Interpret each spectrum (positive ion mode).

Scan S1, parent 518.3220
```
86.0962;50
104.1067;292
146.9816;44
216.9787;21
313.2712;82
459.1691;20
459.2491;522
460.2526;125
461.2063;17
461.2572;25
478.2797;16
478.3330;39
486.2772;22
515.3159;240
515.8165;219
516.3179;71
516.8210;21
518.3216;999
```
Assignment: Likely the lipid LPC 16:0 (C24H50NO7P, [M+Na]+). A better scan would help confirm this. Confidence 0.71. It comes off at 435 s.
Peak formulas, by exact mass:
86.0962 C5H12N+
104.1067 C5H14NO+
146.9816 C2H5NaO4P+
459.2491 C21H41NaO7P+ (loss of C3H9N)
518.3216 C24H50NNaO7P+ (precursor)

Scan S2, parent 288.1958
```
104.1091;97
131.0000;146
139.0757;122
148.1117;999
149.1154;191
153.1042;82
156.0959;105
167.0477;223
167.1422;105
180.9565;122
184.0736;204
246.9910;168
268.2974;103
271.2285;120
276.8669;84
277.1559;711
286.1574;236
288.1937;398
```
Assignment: Best ion formula, uncertain: C18H26NO2+. Some main peaks are unassigned, so the spectrum may be mixed. It comes off at 435 s.

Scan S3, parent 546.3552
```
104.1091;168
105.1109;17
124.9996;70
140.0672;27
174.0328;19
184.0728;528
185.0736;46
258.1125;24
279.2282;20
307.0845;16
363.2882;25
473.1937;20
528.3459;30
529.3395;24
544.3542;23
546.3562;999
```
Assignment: C28H53NO7P+; most likely C28H52NO7P as [M+H]+. No structure assigned. Class: Glycerophospholipids. Confidence 0.94. It comes off at 436 s.
Peak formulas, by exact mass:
124.9996 C2H6O4P+
184.0728 C5H15NO4P+
258.1125 C15H16NO3+
363.2882 C23H39O3+
528.3459 C28H51NO6P+ (loss of H2O)

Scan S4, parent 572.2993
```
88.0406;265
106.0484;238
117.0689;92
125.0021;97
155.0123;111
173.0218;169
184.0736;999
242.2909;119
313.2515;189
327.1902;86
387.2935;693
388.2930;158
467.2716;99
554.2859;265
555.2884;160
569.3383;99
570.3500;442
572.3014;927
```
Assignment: Likely the lipid LPS 22:5 (C28H46NO9P, [M+H]+). It comes off at 437 s.

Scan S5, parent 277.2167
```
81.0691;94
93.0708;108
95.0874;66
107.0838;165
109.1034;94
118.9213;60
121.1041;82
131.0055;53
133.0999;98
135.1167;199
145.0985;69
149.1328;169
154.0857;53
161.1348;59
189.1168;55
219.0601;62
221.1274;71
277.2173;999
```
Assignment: Composition C18H29O2+; not identified further. It comes off at 441 s.

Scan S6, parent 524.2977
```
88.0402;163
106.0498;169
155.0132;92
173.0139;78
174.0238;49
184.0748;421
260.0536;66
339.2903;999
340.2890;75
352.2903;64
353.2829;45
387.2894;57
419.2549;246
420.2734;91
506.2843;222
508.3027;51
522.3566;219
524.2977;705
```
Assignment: C24H47NO9P+; most likely C24H46NO9P as [M+H]+. No structure assigned. Class: Glycerophospholipids. Confidence 0.83. It comes off at 442 s.
Peak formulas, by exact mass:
88.0402 C3H6NO2+
106.0498 C3H8NO3+
260.0536 C6H15NO8P+
339.2903 C21H39O3+
353.2829 C18H42O4P+
419.2549 C21H40O6P+
420.2734 C24H38NO5+

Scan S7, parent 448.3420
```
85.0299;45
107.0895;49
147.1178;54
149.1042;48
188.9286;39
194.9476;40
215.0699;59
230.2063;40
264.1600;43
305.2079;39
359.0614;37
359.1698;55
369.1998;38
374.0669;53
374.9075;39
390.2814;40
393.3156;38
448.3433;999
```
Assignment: Best ion formula, uncertain: C27H46NO4+. It comes off at 443 s.

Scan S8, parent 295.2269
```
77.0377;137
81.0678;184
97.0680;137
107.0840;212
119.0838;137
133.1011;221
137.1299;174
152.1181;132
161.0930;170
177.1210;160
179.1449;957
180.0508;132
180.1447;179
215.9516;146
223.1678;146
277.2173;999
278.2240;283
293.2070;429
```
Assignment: Composition C18H31O3+; not identified further. Some main peaks are unassigned, so the spectrum may be mixed. It comes off at 447 s.

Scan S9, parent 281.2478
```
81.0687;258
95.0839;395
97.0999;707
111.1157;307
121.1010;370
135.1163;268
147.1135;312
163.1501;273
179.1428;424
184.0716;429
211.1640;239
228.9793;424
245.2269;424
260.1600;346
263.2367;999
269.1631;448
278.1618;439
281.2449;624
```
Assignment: Precursor loses H2O to 263.2367, 2 H2O to 245.2269. Low-mass fragments fit 135.1163 C10H15+, 121.1010 C9H13+. It comes off at 451 s.

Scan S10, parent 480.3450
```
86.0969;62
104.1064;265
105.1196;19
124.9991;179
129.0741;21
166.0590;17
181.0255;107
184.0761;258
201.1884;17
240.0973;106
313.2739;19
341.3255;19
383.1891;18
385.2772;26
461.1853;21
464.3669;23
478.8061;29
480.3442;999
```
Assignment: C24H51NO6P+; most likely C24H50NO6P as [M+H]+. No structure assigned. Class: Glycerophospholipids. A better scan would help confirm this. Confidence 0.86. It comes off at 454 s.
Peak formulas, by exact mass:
86.0969 C5H12N+
104.1064 C5H14NO+
124.9991 C2H6O4P+
181.0255 C5H10O5P+
313.2739 C19H37O3+
480.3442 C24H51NO6P+ (precursor)

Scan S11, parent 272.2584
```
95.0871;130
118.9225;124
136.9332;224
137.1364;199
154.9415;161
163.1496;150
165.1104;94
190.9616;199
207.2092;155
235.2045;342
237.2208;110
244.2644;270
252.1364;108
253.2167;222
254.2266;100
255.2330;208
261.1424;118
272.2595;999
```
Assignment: Composition C16H34NO2+; not identified further. Some main peaks are unassigned, so the spectrum may be mixed. It comes off at 458 s.

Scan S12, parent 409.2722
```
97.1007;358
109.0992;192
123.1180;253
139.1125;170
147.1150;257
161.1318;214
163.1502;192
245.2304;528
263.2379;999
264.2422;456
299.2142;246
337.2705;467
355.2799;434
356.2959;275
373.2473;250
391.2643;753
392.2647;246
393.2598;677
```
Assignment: Low-mass fragments fit 139.1125 C9H15O+, 97.1007 C7H13+. It comes off at 462 s.

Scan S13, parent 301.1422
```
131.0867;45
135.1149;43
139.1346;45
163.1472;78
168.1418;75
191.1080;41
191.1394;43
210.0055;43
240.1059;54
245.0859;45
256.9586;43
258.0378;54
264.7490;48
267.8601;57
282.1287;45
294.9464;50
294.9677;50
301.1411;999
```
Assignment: Unknown. It comes off at 464 s.

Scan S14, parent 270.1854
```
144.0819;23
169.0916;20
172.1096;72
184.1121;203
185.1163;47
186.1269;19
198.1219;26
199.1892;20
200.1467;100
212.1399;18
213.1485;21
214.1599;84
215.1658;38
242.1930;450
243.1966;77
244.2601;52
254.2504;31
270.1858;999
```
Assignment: Composition C18H24NO+; not identified further. A better scan would help confirm this. It comes off at 464 s.

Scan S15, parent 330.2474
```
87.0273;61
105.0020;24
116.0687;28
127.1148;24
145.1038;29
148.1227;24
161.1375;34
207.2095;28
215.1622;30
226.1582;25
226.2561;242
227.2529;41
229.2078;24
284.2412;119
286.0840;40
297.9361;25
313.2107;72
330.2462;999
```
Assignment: Best ion formula, uncertain: C18H36NO2S+. A better scan would help confirm this. It comes off at 466 s.

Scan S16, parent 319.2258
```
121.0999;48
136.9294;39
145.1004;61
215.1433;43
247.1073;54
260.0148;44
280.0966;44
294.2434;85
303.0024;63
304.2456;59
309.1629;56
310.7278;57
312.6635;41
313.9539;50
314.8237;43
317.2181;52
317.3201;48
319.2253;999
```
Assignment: Composition C18H32NaO3+; not identified further. This ion alone may not settle the call. It comes off at 468 s.

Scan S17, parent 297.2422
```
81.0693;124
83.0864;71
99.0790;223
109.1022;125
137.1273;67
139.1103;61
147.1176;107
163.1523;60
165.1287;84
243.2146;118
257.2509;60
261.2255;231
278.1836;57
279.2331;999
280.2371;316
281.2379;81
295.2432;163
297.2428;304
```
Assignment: Composition C18H33O3+; not identified further. A better scan would help confirm this. Confidence 0.98. It comes off at 469 s.
Peak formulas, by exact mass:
81.0693 C6H9+
83.0864 C6H11+
109.1022 C8H13+
147.1176 C11H15+
279.2331 C18H31O2+ (loss of H2O)
297.2428 C18H33O3+ (precursor)

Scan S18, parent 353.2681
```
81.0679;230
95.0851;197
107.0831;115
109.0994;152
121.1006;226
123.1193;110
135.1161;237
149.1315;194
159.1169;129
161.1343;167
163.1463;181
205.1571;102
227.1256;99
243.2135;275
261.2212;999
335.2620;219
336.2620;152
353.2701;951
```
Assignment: C21H37O4+; most likely C21H36O4 as [M+H]+. No structure assigned. It comes off at 485 s.

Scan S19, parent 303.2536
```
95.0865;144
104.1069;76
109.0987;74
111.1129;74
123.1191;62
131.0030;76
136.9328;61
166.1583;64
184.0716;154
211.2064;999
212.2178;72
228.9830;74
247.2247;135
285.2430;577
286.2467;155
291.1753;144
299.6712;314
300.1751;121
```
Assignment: A weak lead: MG 14:0, C17H34O4, [M+H]+. Confidence 0.56. It comes off at 490 s.
Peak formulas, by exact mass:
95.0865 C7H11+
211.2064 C14H27O+ (loss of C3H8O3)
285.2430 C17H33O3+ (loss of H2O)

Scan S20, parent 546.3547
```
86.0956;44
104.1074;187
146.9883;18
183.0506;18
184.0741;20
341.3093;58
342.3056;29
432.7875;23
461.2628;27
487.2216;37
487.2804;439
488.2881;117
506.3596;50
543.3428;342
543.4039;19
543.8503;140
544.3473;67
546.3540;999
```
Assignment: Likely the lipid LPC 18:0 (C26H54NO7P, [M+Na]+). Confidence 0.83. It comes off at 490 s.
Peak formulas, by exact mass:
86.0956 C5H12N+
104.1074 C5H14NO+
341.3093 C24H39N+•
461.2628 C21H43NaO7P+ (loss of C5H11N)
487.2804 C23H45NaO7P+ (loss of C3H9N)
546.3540 C26H54NNaO7P+ (precursor)

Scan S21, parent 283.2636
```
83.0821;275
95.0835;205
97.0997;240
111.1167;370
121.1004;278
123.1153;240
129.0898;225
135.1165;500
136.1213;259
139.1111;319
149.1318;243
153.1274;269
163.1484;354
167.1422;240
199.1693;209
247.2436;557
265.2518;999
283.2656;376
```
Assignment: Composition C18H35O2+; not identified further. A better scan would help confirm this. It comes off at 492 s.

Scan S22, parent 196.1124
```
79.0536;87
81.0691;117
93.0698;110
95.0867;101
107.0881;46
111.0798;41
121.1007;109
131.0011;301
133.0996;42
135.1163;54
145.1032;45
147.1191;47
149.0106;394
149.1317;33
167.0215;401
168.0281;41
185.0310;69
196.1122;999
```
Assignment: Best ion formula, uncertain: C14H14N+. Possibly formed in the source. It comes off at 493 s.

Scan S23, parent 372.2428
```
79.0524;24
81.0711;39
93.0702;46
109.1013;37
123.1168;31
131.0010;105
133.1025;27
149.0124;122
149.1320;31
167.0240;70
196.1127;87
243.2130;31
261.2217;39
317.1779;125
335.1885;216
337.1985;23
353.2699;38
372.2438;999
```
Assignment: Low-mass fragments fit 149.1320 C11H17+, 123.1168 C9H15+, 109.1013 C8H13+, 93.0702 C7H9+. It comes off at 494 s.

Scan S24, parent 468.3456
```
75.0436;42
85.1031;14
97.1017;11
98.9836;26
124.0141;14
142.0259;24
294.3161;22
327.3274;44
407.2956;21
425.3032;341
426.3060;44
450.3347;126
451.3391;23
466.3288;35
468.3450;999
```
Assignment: A weak lead: LPE O-18:0, C23H50NO6P, [M+H]+. Confidence 0.52. It comes off at 495 s.
Peak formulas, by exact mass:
75.0436 C3H7O2+
98.9836 H4O4P+
142.0259 C2H9NO4P+
294.3161 C20H40N+
327.3274 C21H43O2+
425.3032 C21H46O6P+ (loss of C2H5N)
450.3347 C23H49NO5P+ (loss of H2O)
468.3450 C23H51NO6P+ (precursor)

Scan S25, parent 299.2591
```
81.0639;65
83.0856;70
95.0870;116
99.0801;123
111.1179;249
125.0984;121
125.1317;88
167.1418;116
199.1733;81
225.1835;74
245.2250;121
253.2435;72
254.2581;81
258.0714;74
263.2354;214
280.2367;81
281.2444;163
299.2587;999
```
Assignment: Best ion formula, uncertain: C18H35O3+. It comes off at 496 s.

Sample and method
Species: Mus musculus
Instrument: Bruker impact HD (Q-TOF)
Preparation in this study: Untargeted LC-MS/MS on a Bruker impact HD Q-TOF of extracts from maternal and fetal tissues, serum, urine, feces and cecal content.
Material: maternal small intestine
Time: embryonic day 17.5
Study: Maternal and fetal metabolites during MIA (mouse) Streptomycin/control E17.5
